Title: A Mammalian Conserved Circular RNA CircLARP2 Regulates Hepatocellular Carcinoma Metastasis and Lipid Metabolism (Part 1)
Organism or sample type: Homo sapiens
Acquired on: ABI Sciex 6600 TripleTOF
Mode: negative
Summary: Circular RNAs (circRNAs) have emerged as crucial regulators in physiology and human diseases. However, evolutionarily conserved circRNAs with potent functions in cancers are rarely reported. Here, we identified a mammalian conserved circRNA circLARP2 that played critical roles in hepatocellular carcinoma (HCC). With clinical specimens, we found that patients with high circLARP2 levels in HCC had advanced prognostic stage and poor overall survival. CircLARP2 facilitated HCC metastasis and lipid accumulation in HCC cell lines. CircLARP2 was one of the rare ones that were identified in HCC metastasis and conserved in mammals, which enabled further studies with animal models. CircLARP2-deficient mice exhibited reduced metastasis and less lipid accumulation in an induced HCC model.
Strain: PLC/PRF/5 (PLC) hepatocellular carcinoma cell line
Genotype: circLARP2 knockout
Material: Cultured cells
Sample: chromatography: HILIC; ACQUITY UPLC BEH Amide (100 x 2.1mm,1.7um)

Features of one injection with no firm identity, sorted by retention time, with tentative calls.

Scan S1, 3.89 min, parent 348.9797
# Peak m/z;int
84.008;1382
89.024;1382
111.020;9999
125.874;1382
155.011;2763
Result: Small ions: 89.024 C3H5O3-, 84.008 C3H2NO2-. Ranked ion formulas (unconfirmed): C9H5N2O13- (86% of fragment height); C10H9N2O8S2- (86% of fragment height). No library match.

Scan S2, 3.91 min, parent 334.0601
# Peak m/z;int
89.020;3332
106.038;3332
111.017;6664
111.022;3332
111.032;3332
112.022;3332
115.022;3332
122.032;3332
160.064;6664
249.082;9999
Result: Ion C10H15F3NO6S-, likely [M+CF3COO]- of C8H15NO4S; structure open. This ion alone may not settle the call. Estimated probability 0.81. The spectrum may be mixed.
Assigned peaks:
89.020: C4H3F2-

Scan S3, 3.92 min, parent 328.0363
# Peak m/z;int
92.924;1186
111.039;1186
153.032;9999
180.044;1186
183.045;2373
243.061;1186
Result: Formula: undetermined. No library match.

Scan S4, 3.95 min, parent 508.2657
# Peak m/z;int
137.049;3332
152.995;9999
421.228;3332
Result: Tentatively the lipid LPS 17:1 (C23H44NO9P, [M-H]-). Estimated probability 0.50.
Assigned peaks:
152.995: C3H6O5P-

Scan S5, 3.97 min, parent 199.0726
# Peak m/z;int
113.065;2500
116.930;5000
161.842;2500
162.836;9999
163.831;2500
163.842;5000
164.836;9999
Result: Best ion formula, uncertain: C8H11N2O4-. The call may need more than this one scan. Much of the strong signal is not assigned to this ion.

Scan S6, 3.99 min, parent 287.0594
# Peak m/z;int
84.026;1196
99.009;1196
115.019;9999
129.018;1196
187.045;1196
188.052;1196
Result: Best ion formula, uncertain: C12H15O6S-. Estimated probability 0.73.
Assigned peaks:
129.018: C5H5O4-
99.009: C4H3O3-
Possible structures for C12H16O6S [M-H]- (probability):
protiofate, CCCOC(=O)c1sc(C(=O)OCCC)c(O)c1O 0.15
not listed 0.85

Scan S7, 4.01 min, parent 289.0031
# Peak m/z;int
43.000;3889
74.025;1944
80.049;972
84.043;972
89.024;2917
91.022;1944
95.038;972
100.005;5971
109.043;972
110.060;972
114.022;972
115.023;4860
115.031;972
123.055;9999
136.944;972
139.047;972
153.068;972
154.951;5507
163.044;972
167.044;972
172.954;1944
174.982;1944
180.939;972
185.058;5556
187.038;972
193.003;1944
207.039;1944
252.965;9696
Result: Small ions: 89.024 C3H5O3-, 74.025 C2H4NO2-. Formula: undetermined. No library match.

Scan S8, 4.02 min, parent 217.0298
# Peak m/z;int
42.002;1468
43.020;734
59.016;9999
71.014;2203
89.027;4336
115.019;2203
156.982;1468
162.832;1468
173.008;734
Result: Small ions: 71.014 C3H3O2-, 43.020 C2H3O-. Formula: undetermined. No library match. The spectrum may be mixed.

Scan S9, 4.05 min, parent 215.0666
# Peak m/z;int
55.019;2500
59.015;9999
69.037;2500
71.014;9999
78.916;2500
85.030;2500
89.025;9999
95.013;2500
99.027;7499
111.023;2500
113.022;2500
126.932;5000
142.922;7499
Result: Best ion formula, uncertain: C8H11N2O5-. This ion alone may not settle the call. Estimated probability 0.61.
Assigned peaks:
95.013: C5H3O2-
89.025: C3H5O3-
85.030: C4H5O2-
71.014: C3H3O2-
59.015: C2H3O2-
55.019: C3H3O-

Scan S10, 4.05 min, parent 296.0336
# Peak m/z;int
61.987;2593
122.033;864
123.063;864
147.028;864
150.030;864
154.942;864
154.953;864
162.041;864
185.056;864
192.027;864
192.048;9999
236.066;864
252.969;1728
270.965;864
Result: Ranked ion formulas (unconfirmed): C11H10N3O5S- (75% of fragment height). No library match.

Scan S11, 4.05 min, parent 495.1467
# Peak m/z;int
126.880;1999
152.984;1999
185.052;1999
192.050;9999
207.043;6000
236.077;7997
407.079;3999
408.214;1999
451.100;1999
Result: Ranked ion formulas (unconfirmed): C18H27N2O14- (84% of fragment height). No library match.

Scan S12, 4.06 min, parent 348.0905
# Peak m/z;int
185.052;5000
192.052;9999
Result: Best ion formula, uncertain: C11H19NNaO10-. This ion alone may not settle the call. Estimated probability 0.66. The spectrum may be mixed.
Assigned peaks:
192.052: C6H10NO6-

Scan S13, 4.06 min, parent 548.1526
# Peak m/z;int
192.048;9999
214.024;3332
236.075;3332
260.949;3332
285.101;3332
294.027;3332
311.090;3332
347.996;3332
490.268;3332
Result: Ion C26H27N3NaO7S-, likely [M+Na-2H]- of C26H29N3O7S; structure open. This ion alone may not settle the call. Estimated probability 0.81.

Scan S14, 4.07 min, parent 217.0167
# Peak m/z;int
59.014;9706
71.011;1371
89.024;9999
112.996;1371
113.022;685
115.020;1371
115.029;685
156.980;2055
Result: Small ions: 89.024 C3H5O3-, 59.014 C2H3O2-. Formula: undetermined. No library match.

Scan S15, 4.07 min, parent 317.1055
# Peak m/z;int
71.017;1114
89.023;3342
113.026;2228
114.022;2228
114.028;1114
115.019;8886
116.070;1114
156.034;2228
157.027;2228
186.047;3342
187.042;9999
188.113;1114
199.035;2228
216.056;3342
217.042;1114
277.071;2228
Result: Small ions: 116.070 C5H10NO2-, 89.023 C3H5O3-. Formula: undetermined. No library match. The spectrum may be mixed.

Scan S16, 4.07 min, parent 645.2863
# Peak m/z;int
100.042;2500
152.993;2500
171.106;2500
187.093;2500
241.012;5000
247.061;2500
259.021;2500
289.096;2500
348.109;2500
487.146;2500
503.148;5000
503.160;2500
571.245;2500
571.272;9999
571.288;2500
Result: Small ions: 100.042 C4H6NO2-. Formula: undetermined. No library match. The spectrum may be mixed.

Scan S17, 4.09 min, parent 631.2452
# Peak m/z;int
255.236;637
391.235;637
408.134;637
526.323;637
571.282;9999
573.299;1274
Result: Ranked ion formulas (unconfirmed): C36H37F2N2O4S- (74% of fragment height); C39H36FN2O3S- (74% of fragment height). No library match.

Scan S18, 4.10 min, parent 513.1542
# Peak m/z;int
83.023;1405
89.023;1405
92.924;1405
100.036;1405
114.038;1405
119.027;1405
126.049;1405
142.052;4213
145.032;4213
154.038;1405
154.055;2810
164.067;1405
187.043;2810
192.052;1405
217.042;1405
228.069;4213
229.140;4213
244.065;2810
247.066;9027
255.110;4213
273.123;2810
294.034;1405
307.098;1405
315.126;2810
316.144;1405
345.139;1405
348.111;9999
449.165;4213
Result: Small ions: 89.023 C3H5O3-, 83.023 C3H3N2O-. Ranked ion formulas (unconfirmed): C22H29N2O10S- (100% of fragment height). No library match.

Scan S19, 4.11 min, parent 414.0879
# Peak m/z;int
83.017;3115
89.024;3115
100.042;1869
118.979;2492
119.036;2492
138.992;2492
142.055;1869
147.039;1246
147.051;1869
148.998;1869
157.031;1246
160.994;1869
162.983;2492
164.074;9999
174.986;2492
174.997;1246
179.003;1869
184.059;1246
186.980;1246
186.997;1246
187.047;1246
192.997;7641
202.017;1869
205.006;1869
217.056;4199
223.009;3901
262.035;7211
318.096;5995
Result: Small ions: 100.042 C4H6NO2-, 89.024 C3H5O3-. Formula: undetermined. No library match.
